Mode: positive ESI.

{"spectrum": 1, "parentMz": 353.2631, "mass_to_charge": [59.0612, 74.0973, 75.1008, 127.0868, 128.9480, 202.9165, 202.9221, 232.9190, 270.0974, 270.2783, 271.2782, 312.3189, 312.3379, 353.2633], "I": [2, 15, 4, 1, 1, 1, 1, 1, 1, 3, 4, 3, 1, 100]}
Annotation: Tentative formulas, best first: C20H37N2OS+ (41% of fragment height). Low-mass fragments fit 74.0973 C4H12N+, 59.0612 C2H7N2+. It comes off at 4.3 min.

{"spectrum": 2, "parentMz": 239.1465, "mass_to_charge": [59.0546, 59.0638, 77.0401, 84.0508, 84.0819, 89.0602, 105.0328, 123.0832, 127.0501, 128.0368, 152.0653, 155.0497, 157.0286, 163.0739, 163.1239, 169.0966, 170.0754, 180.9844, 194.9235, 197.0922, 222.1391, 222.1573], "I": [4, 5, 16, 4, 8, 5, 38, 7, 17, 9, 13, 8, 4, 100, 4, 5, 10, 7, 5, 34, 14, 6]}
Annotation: Not annotated. It comes off at 2.5 min.

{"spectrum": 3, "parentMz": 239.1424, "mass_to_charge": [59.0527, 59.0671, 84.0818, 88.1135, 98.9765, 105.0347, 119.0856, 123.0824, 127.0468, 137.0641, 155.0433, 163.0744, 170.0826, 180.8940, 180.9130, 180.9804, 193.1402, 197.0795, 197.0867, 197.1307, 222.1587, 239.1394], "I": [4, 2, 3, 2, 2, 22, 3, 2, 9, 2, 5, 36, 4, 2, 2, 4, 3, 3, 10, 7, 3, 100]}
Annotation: Mass differences fit C2H2O to 197.1307. Low-mass fragments fit 119.0856 C9H11+. It comes off at 5.0 min.

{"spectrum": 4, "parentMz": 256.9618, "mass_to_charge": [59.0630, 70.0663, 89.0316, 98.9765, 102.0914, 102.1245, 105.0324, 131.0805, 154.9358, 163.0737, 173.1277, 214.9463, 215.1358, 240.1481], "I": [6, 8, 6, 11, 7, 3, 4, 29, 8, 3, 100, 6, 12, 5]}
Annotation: No annotation. It comes off at 0.9 min.

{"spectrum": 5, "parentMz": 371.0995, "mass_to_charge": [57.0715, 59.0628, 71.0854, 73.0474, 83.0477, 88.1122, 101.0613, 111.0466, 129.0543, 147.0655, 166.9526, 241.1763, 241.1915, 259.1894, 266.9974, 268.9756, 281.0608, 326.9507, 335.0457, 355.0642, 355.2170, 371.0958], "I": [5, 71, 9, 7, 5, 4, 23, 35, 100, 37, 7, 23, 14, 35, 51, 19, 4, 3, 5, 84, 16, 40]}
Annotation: Reads as siloxane background ion. (p = 0.95). It comes off at 3.9 min.

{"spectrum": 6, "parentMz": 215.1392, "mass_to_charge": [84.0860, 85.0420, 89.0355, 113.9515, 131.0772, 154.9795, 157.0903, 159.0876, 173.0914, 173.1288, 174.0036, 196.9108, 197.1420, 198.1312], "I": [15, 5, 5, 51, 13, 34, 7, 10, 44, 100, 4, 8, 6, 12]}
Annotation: Mass differences fit C2H2O to 173.1288, C3H6 to 173.0914. It comes off at 1.4 min.

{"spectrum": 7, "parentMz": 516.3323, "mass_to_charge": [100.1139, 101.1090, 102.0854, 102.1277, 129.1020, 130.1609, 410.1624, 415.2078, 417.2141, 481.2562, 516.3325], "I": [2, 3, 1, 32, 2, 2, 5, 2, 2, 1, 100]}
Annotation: Tentative formulas, best first: C30H46NO6+ (40% of fragment height). Low-mass fragments fit 102.1277 C6H16N+. It comes off at 0.6 min.

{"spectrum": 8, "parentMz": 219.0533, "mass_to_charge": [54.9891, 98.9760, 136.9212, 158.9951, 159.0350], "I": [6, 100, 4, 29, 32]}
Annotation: Reads as metal adduct ion. (p = 0.60). It comes off at 2.3 min.

{"spectrum": 9, "parentMz": 388.3442, "mass_to_charge": [101.0596, 111.0445, 129.0544, 147.0645, 241.1790, 259.1906, 371.2277, 371.3145, 388.3432], "I": [7, 12, 43, 13, 14, 18, 5, 100, 15], "assignment": ["C5H9O2+", "C6H7O2+", "C6H9O3+", "C6H11O4+", "", "C14H27O4+ from *OC(=O)CCCCC(=O)OCC(CC)CCCC", "", "C22H43O4+ loss of NH3", "precursor"]}
Annotation: Likely Di(2-ethylhexyl) adipate, CCCCC(CC)COC(=O)CCCCC(=O)OCC(CC)CCCC (C22H42O4, [M+NH4]+). Class: Fatty Acyls. (p = 0.85). It comes off at 3.5 min.
Chance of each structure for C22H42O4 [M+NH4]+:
- Di(2-ethylhexyl) adipate, CCCCC(CC)COC(=O)CCCCC(=O)OCC(CC)CCCC 0.85
- Dioctyl adipate, CCCCCCCCOC(=O)CCCCC(=O)OCCCCCCCC 0.07
- something else 0.08

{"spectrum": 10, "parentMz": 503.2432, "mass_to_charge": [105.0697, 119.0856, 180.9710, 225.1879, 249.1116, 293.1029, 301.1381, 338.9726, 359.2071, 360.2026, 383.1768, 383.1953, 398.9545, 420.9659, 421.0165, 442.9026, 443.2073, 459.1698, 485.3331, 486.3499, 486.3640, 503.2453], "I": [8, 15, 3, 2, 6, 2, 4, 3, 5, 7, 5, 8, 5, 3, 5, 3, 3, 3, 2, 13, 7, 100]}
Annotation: Low-mass fragments fit 119.0856 C9H11+, 105.0697 C8H9+. It comes off at 1.7 min.

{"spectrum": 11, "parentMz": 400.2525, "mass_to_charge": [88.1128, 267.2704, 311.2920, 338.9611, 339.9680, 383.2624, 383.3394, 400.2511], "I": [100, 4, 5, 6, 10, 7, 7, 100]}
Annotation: Tentative formulas, best first: C21H38NO4S+ (34% of fragment height). Low-mass fragments fit 88.1128 C5H14N+. It comes off at 1.5 min.

{"spectrum": 12, "parentMz": 512.4123, "mass_to_charge": [89.0602, 133.0847, 155.0102, 177.1100, 184.0764, 185.0772, 221.1455, 283.1700, 294.2048, 326.2301, 327.2014, 327.2891, 340.2806, 351.1335, 392.1603, 411.1721, 452.2010, 477.2358, 494.2975, 495.2261, 495.3854, 512.4135], "I": [3, 6, 1, 3, 1, 1, 1, 1, 1, 1, 23, 11, 1, 1, 1, 1, 1, 1, 2, 1, 14, 100], "assignment": ["C4H9O2+", "C6H13O3+", "", "", "", "", "", "", "", "", "C14H31O8+ loss of C12H27N", "", "", "", "", "", "", "", "", "", "C26H55O8+ loss of NH3", "precursor"]}
Annotation: Ion formula probably C26H58NO8+. This scan alone may not settle the call. (p = 0.64). It comes off at 1.7 min.
Chance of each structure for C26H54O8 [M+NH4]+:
- Dodecylheptaglycol, CCCCCCCCCCCCOCCOCCOCCOCCOCCOCCOCCO 0.35
- something else 0.65

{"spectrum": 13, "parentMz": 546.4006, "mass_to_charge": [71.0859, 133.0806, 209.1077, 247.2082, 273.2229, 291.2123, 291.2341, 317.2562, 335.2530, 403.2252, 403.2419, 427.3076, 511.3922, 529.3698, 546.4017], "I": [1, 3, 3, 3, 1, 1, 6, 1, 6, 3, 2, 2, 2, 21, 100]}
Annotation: Ion formula probably C29H56NO8+. The call may need more than this one scan. It comes off at 5.1 min.

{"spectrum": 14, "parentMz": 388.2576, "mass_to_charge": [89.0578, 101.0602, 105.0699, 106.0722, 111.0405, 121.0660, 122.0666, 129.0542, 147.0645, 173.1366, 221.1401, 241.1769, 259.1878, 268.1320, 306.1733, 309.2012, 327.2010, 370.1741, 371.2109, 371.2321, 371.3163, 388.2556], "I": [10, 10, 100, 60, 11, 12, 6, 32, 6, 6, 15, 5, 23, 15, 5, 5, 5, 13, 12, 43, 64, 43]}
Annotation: Mass differences fit NH3 to 371.2321. Low-mass fragments fit 105.0699 C8H9+. It comes off at 0.5 min.

{"spectrum": 15, "parentMz": 277.1283, "mass_to_charge": [68.9993, 98.9754, 111.0085, 115.0388, 129.0199, 138.9997, 157.0146, 157.0491, 158.0127, 179.1051, 203.0925, 217.0459, 221.1104, 231.0909, 235.1739, 236.0719, 277.1276], "I": [9, 7, 4, 23, 11, 8, 3, 100, 8, 3, 36, 12, 4, 4, 11, 5, 29], "assignment": ["", "", "C5H3O3+ loss of C7H18O4", "C5H7O3+ loss of C7H14O4", "", "", "", "C7H9O4+ loss of C5H12O3", "", "", "C9H15O5+ loss of C3H6O2", "", "", "", "", "", "precursor"]}
Annotation: Likely Triethyl citrate, CCOC(=O)CC(O)(CC(=O)OCC)C(=O)OCC (C12H20O7, [M+H]+). Class: Carboxylic acids and derivatives. (p = 0.71). It comes off at 0.5 min.
Chance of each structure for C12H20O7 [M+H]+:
- Triethyl citrate, CCOC(=O)CC(O)(CC(=O)OCC)C(=O)OCC 0.71
- CCOC(=O)C1OC(C)(OCC)OC1C(=O)OCC 0.05
- diethyl 3-hydroxy-3-(2-methoxyacetyl)pentanedioate, CCOC(=O)CC(O)(CC(=O)OCC)C(=O)COC 0.04
- something else 0.20

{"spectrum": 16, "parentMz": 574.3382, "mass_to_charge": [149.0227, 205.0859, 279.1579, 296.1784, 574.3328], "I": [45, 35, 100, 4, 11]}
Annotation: Tentative formulas, best first: C32H48NO8+ (89% of fragment height). It comes off at 6.0 min.

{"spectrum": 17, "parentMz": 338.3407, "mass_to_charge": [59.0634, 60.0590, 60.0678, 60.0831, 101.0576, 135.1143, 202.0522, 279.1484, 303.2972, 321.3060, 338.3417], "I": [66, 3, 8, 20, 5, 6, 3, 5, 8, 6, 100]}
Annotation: Ion formula probably C22H44NO+. The call may need more than this one scan. It comes off at 6.7 min.

{"spectrum": 18, "parentMz": 478.3858, "mass_to_charge": [88.1125, 167.9956, 443.2721, 443.3413, 461.2898, 461.3656, 478.3870], "I": [100, 3, 6, 4, 7, 6, 100], "assignment": ["C5H14N+", "", "", "", "", "C29H49O4+ loss of NH3", "precursor"]}
Annotation: Composition C29H52NO4+; not identified further. This scan alone may not settle the call. (p = 0.92). It comes off at 2.2 min.

{"spectrum": 19, "parentMz": 672.5382, "mass_to_charge": [185.0841, 355.0671, 399.2607, 413.2826, 427.2671, 427.3002, 427.3166, 427.3371, 441.3193, 509.4591, 523.4638, 523.4850, 655.5142], "I": [8, 4, 4, 12, 5, 8, 9, 4, 3, 100, 6, 4, 10], "assignment": ["", "", "", "", "", "", "", "", "", "", "", "C37H63O+ loss of CH11NO7", "C38H71O8+ loss of NH3"]}
Annotation: Ion formula probably C38H74NO8+. This scan alone may not settle the call. (p = 0.70). It comes off at 6.1 min.

{"spectrum": 20, "parentMz": 611.3644, "mass_to_charge": [387.1117, 443.1788, 499.2368, 555.2982, 611.3643], "I": [5, 14, 55, 39, 100], "assignment": ["C24H20O3P+", "C28H28O3P+ loss of C12H24", "C32H36O3P+ loss of C8H16", "C36H44O3P+ loss of C4H8", "precursor"]}
Annotation: Ion formula probably C40H52O3P+. Class: Benzene and substituted derivatives. (p = 0.66). It comes off at 6.0 min.
Chance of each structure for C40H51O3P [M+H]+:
- CC(C)(C)c1ccc(OP(Oc2ccc(-c3ccccc3)cc2)Oc2ccc(C(C)(C)C)cc2C(C)(C)C)c(C(C)(C)C)c1 (in silico) 0.10
- something else 0.90

{"spectrum": 21, "parentMz": 600.4659, "mass_to_charge": [133.0849, 177.1063, 239.1483, 266.9885, 415.2507, 444.9820, 475.0195, 478.1300, 540.1773, 583.4587, 600.4630], "I": [6, 1, 2, 2, 17, 3, 2, 1, 4, 6, 100], "assignment": ["C6H13O3+", "", "C10H23O6+", "", "C18H39O10+ loss of C12H27N", "", "", "", "", "", "precursor"]}
Annotation: [M+NH4]+ of C30H62O10; a weak lead is Polidocanol, CCCCCCCCCCCCOCCOCCOCCOCCOCCOCCOCCOCCOCCO or something close to it. (p = 0.64). It comes off at 2.3 min.
Chance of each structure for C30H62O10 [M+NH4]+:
- Polidocanol, CCCCCCCCCCCCOCCOCCOCCOCCOCCOCCOCCOCCOCCO 0.64
- something else 0.36

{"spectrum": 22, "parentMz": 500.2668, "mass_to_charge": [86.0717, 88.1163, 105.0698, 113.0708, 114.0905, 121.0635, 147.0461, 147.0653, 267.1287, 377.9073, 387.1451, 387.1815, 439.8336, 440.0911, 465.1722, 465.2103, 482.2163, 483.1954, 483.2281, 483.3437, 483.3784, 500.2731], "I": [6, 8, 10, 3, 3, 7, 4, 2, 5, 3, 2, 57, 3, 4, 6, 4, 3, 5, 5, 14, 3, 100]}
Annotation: Tentative formulas, best first: C25H42NO7S+ (52% of fragment height). Low-mass fragments fit 105.0698 C8H9+. It comes off at 0.5 min.

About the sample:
Run type: standard
Method: positive mode QTOF
Material: lipid standards
Data set: Metabolomics Workbench ST000680 - GNPS - Functional genomics study on Non Alcoholic fatty liver disease (NAFLD) - part III
